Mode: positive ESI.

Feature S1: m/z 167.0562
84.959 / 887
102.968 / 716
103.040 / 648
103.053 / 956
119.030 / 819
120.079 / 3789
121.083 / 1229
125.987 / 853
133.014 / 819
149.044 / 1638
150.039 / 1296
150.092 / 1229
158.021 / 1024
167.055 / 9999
Losses from the precursor: H2O to 149.044, CH2O2 + H2O to 103.040. Retention 0.5 min.

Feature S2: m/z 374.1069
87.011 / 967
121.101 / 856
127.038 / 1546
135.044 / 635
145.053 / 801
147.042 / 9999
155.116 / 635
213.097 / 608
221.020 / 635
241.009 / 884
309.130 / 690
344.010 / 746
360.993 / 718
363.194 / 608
Ion formula probably C15H20NO10+. This ion alone may not settle the call. Retention 1.4 min.
Annotated peaks: 147.042 C9H7O2+; 135.044 C8H7O2+; 127.038 C6H7O3+; 121.101 C9H13+

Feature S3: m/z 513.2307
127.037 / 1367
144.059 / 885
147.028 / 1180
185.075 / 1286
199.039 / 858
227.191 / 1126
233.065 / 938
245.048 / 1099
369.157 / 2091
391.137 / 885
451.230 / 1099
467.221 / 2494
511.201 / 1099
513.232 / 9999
Formula candidates: C27H31F2N4O4+ 0.13. Losses from the precursor: CH2O2 to 467.221. Retention 3.5 min.

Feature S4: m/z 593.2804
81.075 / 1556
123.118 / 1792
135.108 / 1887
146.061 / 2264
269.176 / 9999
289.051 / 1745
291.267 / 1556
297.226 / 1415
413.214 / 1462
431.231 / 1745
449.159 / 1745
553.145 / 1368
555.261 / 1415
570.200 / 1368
Losses from the precursor: C6H12O6 to 413.214, C12H20O10 to 269.176. Retention 4.3 min.

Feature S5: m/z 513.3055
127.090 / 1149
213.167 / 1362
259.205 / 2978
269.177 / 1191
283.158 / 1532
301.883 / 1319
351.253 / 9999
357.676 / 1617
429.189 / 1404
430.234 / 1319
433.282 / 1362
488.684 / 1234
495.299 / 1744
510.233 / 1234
Ion formula probably C27H45O9+. Retention 5.0 min.
Annotated peaks: 351.253 C21H35O4+ loss of C6H10O5; 259.205 C18H27O+

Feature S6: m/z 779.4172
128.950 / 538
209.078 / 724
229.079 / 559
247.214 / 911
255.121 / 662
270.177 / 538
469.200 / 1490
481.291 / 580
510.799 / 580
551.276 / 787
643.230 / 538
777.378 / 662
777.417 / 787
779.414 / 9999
Unassigned. Retention 6.0 min.

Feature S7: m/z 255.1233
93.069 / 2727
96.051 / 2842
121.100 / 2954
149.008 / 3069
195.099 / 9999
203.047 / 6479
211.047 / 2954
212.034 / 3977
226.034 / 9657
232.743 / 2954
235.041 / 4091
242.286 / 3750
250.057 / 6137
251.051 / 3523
Ion formula C13H19O5+; adduct and structure open. A better scan would help confirm this. Much of the strong signal is not assigned to this ion. Retention 6.0 min.

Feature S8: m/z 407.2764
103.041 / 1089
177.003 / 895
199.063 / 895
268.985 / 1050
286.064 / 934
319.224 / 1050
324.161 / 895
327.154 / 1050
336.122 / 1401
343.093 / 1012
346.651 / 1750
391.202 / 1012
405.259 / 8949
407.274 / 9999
Not annotated. Retention 7.3 min.

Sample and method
Organism or sample type: Citrus sinensis
Instrument: maXis 4G
Study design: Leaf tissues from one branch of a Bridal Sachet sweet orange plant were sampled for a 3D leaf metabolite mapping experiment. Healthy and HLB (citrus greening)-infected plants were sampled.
Material: leaf
Extract: ethanol (100%)
Data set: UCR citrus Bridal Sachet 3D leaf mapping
